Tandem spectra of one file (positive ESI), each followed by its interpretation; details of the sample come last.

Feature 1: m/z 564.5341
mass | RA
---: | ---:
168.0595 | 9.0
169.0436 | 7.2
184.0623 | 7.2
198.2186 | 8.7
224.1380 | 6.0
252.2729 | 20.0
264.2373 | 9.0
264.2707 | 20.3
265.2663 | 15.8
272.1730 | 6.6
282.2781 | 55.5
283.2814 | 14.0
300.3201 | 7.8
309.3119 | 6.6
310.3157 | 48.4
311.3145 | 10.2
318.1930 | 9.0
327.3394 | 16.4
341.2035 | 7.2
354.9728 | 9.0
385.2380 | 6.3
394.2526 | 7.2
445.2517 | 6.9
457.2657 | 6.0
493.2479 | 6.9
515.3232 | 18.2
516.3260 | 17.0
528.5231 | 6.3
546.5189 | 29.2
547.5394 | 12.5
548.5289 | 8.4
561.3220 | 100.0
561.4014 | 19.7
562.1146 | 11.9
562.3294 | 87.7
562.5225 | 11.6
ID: Best ion formula, uncertain: C36H70NO3+. Some main peaks are unassigned, so the spectrum may be mixed. Retention time: 9.9 min.

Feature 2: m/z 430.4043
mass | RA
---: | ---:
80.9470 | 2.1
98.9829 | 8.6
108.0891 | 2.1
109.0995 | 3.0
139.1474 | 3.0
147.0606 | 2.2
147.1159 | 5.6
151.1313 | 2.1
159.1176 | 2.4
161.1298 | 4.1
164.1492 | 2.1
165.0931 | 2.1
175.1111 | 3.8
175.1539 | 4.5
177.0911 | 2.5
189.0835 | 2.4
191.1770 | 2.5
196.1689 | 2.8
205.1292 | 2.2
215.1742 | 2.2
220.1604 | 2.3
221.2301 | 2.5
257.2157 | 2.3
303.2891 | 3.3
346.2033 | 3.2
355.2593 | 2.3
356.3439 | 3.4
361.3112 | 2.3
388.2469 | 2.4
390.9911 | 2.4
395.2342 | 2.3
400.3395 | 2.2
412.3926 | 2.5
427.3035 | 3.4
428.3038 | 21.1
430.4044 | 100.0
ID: Best ion formula, uncertain: C29H52NO+. This scan alone may not settle the call. Retention time: 9.9 min.

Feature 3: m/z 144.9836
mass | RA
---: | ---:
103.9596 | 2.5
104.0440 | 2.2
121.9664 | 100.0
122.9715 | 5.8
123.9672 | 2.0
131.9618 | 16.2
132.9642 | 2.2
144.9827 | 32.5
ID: Best ion formula, uncertain: C5H2N2NaS+. This scan alone may not settle the call. Some main peaks are unassigned, so the spectrum may be mixed. Retention time: 10.0 min.

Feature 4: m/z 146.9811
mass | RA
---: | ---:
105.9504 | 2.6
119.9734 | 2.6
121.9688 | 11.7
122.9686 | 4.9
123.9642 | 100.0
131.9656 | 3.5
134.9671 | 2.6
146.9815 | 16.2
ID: Reads as inorganic or metal-containing ion. Estimated probability 0.80. Retention time: 10.1 min.

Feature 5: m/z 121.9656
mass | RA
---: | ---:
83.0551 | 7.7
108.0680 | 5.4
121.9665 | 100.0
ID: Reads as inorganic or metal-containing ion. This scan alone may not settle the call. Estimated probability 0.52. Retention time: 10.2 min.

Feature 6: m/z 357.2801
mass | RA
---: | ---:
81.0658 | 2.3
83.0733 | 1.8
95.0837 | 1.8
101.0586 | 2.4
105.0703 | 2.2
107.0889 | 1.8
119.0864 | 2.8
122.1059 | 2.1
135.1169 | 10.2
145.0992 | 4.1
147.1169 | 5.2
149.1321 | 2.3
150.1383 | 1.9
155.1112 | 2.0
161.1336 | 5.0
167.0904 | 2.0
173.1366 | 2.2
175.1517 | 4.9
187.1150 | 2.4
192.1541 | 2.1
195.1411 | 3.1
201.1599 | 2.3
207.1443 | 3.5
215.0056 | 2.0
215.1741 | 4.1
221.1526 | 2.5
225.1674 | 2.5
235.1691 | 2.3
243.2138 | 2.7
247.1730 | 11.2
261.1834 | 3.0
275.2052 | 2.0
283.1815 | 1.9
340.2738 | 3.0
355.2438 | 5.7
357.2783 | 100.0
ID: Best ion formula, uncertain: C24H37O2+. Retention time: 10.3 min.

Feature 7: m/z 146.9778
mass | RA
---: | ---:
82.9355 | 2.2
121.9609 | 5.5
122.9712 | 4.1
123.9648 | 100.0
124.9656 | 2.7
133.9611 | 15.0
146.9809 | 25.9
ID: Reads as inorganic or metal-containing ion. Estimated probability 0.80. Retention time: 10.3 min.

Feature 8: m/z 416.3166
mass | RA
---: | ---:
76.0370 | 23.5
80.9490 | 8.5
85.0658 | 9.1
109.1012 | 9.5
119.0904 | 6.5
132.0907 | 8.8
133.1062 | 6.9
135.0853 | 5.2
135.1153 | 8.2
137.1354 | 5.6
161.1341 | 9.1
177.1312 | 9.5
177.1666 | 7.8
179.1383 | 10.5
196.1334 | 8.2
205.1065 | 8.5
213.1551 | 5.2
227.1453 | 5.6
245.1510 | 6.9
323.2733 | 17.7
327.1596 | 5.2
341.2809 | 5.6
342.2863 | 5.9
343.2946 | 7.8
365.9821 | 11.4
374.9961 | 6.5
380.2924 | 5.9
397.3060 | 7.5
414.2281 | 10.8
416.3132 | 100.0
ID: Best ion formula, uncertain: C26H42NO3+. Retention time: 10.4 min.

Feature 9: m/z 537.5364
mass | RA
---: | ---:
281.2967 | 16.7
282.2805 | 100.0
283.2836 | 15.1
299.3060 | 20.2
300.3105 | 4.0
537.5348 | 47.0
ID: The ion is C34H69N2O2+. This scan alone may not settle the call. Retention time: 10.5 min.

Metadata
Source: Homo sapiens
Acquired on: maXis
Study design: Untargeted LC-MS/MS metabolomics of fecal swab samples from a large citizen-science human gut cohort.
Clinical group: unhealthy (not otherwise specified)
Material: feces
Extract: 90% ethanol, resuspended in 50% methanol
Dataset: AmericanGut3K dataset
Repository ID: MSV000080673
